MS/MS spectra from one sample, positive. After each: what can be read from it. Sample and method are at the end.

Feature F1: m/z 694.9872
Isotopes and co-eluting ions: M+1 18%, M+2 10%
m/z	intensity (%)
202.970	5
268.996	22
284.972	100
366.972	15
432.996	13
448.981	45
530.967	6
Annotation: Likely inorganic or metal-containing ion. Estimated probability 0.80. RT = 4.9 min

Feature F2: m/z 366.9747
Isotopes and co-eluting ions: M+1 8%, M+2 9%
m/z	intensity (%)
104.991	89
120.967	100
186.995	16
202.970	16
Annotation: Reads as salt cluster ion (C6H12O10PNa4+). Estimated probability 0.93. RT = 5.0 min

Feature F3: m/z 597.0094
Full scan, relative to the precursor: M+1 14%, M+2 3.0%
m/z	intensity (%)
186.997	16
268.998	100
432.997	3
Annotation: Reads as salt cluster ion (C14H21O14Na8+). Estimated probability 0.89. RT = 5.0 min

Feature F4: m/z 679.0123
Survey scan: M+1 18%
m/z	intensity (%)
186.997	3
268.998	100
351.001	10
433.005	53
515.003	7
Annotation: Reads as salt cluster ion (C16H24O16Na9+). Estimated probability 0.71. RT = 5.0 min

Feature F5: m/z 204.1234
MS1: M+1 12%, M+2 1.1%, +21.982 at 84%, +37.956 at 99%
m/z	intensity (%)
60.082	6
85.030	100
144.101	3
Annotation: The ion is C9H18NO4+. This scan alone may not settle the call. Some main peaks are unassigned, so the spectrum may be mixed. RT = 5.0 min

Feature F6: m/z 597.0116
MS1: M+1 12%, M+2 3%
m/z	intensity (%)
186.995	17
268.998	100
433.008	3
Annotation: Reads as salt cluster ion (C14H21O14Na8+). Estimated probability 0.94. RT = 5.0 min

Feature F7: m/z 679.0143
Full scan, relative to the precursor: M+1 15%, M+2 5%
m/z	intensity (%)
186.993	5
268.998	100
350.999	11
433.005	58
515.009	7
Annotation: Reads as salt cluster ion (C16H24O16Na9+). This scan alone may not settle the call. Estimated probability 0.69. RT = 5.0 min

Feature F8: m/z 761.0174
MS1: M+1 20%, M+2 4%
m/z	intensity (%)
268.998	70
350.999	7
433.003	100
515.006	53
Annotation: Reads as salt cluster ion (C18H27O18Na10+). Estimated probability 0.63. RT = 5.0 min

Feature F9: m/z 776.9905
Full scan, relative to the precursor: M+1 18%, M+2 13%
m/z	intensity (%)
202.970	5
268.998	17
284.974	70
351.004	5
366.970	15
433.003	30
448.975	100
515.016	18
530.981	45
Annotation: Reads as salt cluster ion (C18H27O18Na9K+). Estimated probability 0.59. RT = 5.0 min

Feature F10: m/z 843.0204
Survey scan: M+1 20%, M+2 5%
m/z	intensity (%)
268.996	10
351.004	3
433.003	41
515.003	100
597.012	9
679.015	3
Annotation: Reads as salt cluster ion (C20H30O20Na11+). Estimated probability 0.88. RT = 5.0 min

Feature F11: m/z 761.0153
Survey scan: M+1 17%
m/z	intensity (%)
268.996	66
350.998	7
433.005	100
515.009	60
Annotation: Reads as salt cluster ion (C18H27O18Na10+). Estimated probability 0.63. RT = 5.0 min

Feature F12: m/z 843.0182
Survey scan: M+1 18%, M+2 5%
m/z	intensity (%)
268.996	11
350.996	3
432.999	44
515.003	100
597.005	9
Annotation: Reads as salt cluster ion (C20H30O20Na11+). Estimated probability 0.88. RT = 5.0 min

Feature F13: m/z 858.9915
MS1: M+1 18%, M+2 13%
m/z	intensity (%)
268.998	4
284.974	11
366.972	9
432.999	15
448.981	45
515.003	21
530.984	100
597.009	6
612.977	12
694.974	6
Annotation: Reads as salt cluster ion (C18H30O22PNa10+). Estimated probability 0.90. RT = 5.0 min

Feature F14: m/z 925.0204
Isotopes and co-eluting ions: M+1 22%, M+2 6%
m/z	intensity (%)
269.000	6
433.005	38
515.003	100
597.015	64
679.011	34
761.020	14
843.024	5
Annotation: Reads as salt cluster ion (C22H33O22Na12+). Estimated probability 0.77. RT = 5.0 min

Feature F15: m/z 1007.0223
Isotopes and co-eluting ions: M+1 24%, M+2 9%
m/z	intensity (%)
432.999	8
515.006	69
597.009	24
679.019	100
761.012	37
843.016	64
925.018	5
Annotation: Reads as salt cluster ion (C24H36O24Na13+). Estimated probability 0.92. RT = 5.0 min

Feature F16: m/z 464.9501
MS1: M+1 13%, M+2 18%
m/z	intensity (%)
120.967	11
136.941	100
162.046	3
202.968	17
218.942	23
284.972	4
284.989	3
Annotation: Likely inorganic or metal-containing ion. Estimated probability 0.80. RT = 5.0 min

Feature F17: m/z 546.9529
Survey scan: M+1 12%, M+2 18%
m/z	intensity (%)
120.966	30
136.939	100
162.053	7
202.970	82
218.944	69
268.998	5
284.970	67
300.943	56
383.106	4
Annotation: Likely inorganic or metal-containing ion. Estimated probability 0.80. RT = 5.0 min

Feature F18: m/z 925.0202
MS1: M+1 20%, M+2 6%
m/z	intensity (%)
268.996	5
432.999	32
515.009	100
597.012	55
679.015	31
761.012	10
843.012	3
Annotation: Reads as salt cluster ion (C22H33O22Na12+). Estimated probability 0.77. RT = 5.0 min

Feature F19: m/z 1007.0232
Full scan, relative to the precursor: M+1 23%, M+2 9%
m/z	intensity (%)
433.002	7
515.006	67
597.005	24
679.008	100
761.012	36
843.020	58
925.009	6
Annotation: Reads as salt cluster ion (C24H36O24Na13+). Estimated probability 0.92. RT = 5.0 min

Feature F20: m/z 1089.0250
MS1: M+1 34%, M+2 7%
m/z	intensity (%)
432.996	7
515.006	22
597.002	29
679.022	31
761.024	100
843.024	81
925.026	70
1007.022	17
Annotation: Reads as salt cluster ion (C26H39O26Na14+). Estimated probability 0.90. RT = 5.0 min

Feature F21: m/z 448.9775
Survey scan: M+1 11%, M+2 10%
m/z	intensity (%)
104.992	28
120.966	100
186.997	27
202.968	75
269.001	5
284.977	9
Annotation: Likely inorganic or metal-containing ion. Estimated probability 0.80. RT = 5.0 min

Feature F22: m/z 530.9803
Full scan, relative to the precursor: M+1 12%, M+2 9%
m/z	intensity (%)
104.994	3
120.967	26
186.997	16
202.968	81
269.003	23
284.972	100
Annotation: Likely inorganic or metal-containing ion. Estimated probability 0.80. RT = 5.0 min

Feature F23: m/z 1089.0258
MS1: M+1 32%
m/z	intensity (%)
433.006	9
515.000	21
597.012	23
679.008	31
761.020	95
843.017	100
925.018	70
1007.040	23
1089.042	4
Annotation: Reads as salt cluster ion (C26H39O26Na14+). Estimated probability 0.90. RT = 5.0 min

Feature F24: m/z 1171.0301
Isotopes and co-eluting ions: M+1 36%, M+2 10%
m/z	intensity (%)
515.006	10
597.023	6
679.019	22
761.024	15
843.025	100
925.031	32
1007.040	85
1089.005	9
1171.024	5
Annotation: Reads as salt cluster ion (C28H42O28Na15+). Estimated probability 0.93. RT = 5.0 min

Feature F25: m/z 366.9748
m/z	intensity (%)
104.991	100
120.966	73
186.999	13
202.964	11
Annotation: Reads as salt cluster ion (C6H12O10PNa4+). Estimated probability 0.93. RT = 5.0 min

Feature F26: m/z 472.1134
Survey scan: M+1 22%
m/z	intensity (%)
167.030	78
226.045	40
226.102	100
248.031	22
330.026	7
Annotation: Formula candidates: C20H23N3NaO7S+ (100% of fragment height). RT = 5.0 min

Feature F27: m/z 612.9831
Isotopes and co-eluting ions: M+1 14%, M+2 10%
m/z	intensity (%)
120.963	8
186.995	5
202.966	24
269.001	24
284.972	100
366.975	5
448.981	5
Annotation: Likely inorganic or metal-containing ion. Estimated probability 0.80. RT = 5.0 min

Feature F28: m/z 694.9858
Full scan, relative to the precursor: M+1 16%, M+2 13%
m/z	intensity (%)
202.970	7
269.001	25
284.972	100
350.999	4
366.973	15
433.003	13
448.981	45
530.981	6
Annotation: Likely inorganic or metal-containing ion. Estimated probability 0.80. RT = 5.0 min

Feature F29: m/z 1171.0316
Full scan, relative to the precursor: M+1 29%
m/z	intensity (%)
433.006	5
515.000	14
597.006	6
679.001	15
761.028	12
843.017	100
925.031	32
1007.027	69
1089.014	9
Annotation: Reads as salt cluster ion (C28H42O28Na15+). Estimated probability 0.93. RT = 5.0 min

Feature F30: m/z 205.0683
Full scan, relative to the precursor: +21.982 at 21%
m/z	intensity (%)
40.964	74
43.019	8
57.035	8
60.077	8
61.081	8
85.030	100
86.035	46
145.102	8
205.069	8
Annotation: Low-mass fragments fit 145.102 C11H13+. RT = 5.0 min

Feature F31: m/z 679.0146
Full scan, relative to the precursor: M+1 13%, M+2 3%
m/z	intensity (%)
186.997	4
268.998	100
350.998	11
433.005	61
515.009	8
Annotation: Reads as salt cluster ion (C16H24O16Na9+). Estimated probability 0.71. RT = 5.0 min

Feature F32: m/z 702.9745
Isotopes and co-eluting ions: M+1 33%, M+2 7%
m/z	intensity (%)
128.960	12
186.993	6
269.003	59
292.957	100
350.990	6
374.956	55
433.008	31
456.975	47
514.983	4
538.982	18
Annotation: Reads as salt cluster ion (C12H20N2O19Na9+). This scan alone may not settle the call. Estimated probability 0.74. RT = 5.0 min

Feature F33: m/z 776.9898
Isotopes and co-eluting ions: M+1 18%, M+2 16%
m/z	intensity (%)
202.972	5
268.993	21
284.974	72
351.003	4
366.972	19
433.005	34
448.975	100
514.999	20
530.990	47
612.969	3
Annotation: Reads as salt cluster ion (C18H27O18Na9K+). Estimated probability 0.59. RT = 5.0 min

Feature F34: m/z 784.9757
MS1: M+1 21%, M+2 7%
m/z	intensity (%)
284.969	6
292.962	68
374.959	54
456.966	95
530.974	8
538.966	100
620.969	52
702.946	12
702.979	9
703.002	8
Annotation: Reads as salt cluster ion (C16H27O20Na9K+). This scan alone may not settle the call. Estimated probability 0.76. RT = 5.0 min

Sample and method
Source: Homo sapiens
Instrument: ABI Sciex 6600 TripleTOF
Material: Cultured cells
Strain: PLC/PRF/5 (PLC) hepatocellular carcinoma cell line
Genotype: circLARP2 knockout
Run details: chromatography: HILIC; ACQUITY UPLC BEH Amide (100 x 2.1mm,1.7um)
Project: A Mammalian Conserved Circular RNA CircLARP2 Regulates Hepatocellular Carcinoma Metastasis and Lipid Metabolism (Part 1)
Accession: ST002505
